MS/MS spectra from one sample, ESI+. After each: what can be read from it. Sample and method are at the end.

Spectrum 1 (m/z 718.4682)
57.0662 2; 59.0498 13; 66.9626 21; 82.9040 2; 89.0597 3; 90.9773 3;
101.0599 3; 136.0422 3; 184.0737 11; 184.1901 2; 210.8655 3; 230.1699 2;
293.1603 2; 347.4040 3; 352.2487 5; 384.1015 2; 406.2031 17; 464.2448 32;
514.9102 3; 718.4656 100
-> By mass alone: 101.0599 C5H9O2+, 89.0597 C4H9O2+, 59.0498 C3H7O+. No confident formula. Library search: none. Eluted at 2780 s.

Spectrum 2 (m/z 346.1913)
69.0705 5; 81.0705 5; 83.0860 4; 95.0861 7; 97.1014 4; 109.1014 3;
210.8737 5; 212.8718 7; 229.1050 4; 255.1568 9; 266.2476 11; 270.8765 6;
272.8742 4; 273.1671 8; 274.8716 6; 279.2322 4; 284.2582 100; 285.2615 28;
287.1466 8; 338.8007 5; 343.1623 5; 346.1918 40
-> By mass alone: 95.0861 C7H11+, 69.0705 C5H9+. No confident formula. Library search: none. Eluted at 2780 s.

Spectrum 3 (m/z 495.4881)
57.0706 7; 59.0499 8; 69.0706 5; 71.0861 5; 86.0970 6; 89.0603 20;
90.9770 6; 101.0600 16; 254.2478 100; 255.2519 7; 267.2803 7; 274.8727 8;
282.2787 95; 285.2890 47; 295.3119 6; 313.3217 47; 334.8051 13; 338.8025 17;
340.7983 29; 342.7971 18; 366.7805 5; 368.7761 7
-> Ion C31H63N2O2+, likely [M+H]+ of C31H62N2O2; structure open. Eluted at 2793 s.

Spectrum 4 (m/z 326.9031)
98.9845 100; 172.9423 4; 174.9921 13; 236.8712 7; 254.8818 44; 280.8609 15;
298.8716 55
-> Likely inorganic or metal-containing ion. (p = 0.80). Eluted at 2804 s.

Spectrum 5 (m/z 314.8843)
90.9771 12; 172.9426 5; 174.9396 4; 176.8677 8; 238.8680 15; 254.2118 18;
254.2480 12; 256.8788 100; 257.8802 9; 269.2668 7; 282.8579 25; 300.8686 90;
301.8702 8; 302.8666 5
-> Likely inorganic or metal-containing ion. (p = 0.80). Eluted at 2814 s.

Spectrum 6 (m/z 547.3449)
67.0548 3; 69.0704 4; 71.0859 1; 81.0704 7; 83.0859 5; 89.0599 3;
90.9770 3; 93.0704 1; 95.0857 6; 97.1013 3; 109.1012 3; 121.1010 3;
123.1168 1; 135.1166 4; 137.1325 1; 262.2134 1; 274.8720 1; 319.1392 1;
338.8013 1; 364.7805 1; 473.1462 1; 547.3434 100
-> By mass alone: 137.1325 C10H17+, 123.1168 C9H15+, 121.1010 C9H13+, 109.1012 C8H13+, 97.1013 C7H13+, 95.0857 C7H11+, 93.0704 C7H9+, 89.0599 C4H9O2+, 83.0859 C6H11+, 81.0704 C6H9+, 71.0859 C5H11+, 69.0704 C5H9+, 67.0548 C5H7+. Often a marker: 89.0599 (polyethylene glycol unit); isomers are possible. No confident formula. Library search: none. Eluted at 2825 s.

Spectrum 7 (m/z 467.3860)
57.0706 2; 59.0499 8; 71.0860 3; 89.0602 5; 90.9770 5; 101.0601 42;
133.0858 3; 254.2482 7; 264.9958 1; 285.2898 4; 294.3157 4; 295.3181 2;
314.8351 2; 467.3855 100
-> By mass alone: 101.0601 C5H9O2+, 89.0602 C4H9O2+, 71.0860 C5H11+. No confident formula. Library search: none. Eluted at 2825 s.

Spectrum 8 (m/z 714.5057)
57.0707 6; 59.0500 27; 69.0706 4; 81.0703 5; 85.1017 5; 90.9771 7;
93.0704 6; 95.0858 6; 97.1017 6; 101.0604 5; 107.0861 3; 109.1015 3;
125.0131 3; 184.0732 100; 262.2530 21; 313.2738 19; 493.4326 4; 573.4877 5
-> Ion formula probably C39H73NO8P+. (p = 0.84). Eluted at 2826 s.
Peaks:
573.4877: C37H65O4+
313.2738: C19H37O3+
262.2530: C18H32N+
184.0732: C5H15NO4P+
101.0604: C5H9O2+
97.1017: C7H13+
95.0858: C7H11+
93.0704: C7H9+
85.1017: C6H13+
81.0703: C6H9+
59.0500: C3H7O+
57.0707: C4H9+

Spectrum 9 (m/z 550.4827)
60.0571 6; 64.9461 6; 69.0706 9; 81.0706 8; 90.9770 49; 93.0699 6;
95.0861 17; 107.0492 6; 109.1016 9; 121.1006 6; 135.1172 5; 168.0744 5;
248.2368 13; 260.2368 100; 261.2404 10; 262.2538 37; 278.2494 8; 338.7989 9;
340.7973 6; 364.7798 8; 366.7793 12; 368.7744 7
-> The ion is C34H64NO4+. Eluted at 2831 s.

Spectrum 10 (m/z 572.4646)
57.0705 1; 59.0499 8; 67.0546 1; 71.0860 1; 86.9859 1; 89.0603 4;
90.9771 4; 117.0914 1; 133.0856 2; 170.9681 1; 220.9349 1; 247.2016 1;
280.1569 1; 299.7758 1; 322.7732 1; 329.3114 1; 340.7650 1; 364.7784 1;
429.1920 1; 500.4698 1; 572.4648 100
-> A weak lead: Cer 34:3;O3, C34H63NO4, [M+Na]+. Another ion of the same compound would help confirm this. (p = 0.65). Eluted at 2833 s.
Peaks:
572.4648: C34H63NNaO4+ precursor
500.4698: C30H62NO4+ loss of C4HNa
117.0914: C6H13O2+
71.0860: C5H11+
67.0546: C5H7+
59.0499: C3H7O+
57.0705: C4H9+

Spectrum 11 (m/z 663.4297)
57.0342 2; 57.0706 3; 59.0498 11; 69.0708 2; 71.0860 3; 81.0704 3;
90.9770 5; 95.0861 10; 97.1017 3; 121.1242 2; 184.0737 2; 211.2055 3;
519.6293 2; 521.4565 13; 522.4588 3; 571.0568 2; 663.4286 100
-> By mass alone: 97.1017 C7H13+, 95.0861 C7H11+, 81.0704 C6H9+, 71.0860 C5H11+, 59.0498 C3H7O+, 57.0342 C3H5O+. Tentative formulas, best first: C34H63O12+ (58% of fragment height). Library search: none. Eluted at 2833 s.

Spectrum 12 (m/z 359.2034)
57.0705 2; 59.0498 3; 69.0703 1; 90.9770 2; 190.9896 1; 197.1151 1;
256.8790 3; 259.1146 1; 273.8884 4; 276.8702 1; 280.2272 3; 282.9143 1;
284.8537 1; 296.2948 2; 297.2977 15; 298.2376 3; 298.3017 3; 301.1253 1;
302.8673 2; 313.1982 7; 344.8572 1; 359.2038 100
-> Mass differences fit CH2O2 to 313.1982. By mass alone: 69.0703 C5H9+, 59.0498 C3H7O+, 57.0705 C4H9+. No confident formula. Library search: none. Eluted at 2839 s.

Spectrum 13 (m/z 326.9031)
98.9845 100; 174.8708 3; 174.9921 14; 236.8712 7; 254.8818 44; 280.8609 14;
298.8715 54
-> Likely inorganic or metal-containing ion. (p = 0.80). Eluted at 2839 s.

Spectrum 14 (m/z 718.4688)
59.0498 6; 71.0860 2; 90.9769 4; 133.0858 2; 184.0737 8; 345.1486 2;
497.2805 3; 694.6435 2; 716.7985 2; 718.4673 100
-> By mass alone: 133.0858 C6H13O3+, 71.0860 C5H11+, 59.0498 C3H7O+. Often a marker: 133.0858 (polyethylene glycol unit); isomers are possible. No confident formula. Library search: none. Eluted at 2854 s.

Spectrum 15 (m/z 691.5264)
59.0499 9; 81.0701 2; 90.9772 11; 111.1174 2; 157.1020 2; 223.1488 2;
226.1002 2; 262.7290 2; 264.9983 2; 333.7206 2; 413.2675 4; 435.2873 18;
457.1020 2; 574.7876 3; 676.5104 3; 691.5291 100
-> By mass alone: 157.1020 C12H13+, 111.1174 C8H15+, 81.0701 C6H9+. No confident formula. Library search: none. Eluted at 2855 s.

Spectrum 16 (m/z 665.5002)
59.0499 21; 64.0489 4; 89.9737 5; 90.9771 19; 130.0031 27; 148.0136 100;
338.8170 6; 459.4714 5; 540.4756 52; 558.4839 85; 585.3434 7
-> Ion C36H71N2NaO5P+, likely [M+Na]+ of C36H71N2O5P; structure open. Another ion of the same compound would help confirm this. (p = 0.82). Eluted at 2858 s.
Peaks:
540.4756: C34H63NNaO2+
148.0136: C2H8NNaO3P+
59.0499: C3H7O+

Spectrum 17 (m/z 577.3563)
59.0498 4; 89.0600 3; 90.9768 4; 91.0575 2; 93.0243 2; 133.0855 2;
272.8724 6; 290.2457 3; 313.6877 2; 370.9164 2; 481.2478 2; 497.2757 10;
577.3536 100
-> By mass alone: 89.0600 C4H9O2+, 59.0498 C3H7O+. Often a marker: 89.0600 (polyethylene glycol unit); isomers are possible. No confident formula. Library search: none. Eluted at 2867 s.

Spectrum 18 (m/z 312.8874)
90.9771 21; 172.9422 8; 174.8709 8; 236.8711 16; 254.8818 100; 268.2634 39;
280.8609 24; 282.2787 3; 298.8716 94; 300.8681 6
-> Likely inorganic or metal-containing ion. (p = 0.80). Eluted at 2871 s.

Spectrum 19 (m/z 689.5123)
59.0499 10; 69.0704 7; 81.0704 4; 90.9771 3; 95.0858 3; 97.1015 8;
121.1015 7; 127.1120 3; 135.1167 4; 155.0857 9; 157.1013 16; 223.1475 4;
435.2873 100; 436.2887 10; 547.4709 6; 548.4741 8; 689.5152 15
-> By mass alone: 157.1013 C12H13+, 155.0857 C12H11+, 121.1015 C9H13+, 97.1015 C7H13+, 69.0704 C5H9+. No confident formula. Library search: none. Eluted at 2872 s.

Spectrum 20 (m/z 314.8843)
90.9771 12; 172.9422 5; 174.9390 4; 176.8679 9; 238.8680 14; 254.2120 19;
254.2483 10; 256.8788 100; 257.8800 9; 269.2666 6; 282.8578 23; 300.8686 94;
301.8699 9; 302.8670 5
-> Likely inorganic or metal-containing ion. (p = 0.80). Eluted at 2884 s.

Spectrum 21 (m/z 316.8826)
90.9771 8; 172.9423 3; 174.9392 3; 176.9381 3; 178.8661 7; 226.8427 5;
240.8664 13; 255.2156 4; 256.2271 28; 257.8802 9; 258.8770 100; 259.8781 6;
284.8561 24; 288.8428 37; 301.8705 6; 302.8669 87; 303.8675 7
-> Likely inorganic or metal-containing ion. (p = 0.80). Eluted at 2884 s.

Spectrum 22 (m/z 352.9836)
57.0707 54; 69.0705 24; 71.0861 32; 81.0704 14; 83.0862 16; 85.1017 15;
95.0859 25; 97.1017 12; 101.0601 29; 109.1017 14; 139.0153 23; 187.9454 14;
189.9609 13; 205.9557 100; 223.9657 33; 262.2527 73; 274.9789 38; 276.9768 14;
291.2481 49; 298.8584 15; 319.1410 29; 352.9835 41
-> By mass alone: 109.1017 C8H13+, 101.0601 C5H9O2+, 97.1017 C7H13+, 95.0859 C7H11+, 85.1017 C6H13+, 83.0862 C6H11+, 81.0704 C6H9+, 71.0861 C5H11+, 69.0705 C5H9+. No confident formula. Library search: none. Eluted at 2885 s.

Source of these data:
Sample origin: Bathymodiolus childressi
Instrument: Q Exactive
Preparation in this study: Gill tissue extracted for lipids and secondary metabolites; LC-MS/MS on a Q Exactive.
Material: gill tissue
Study: Bathymodiolus comp
Tags: metabolomics
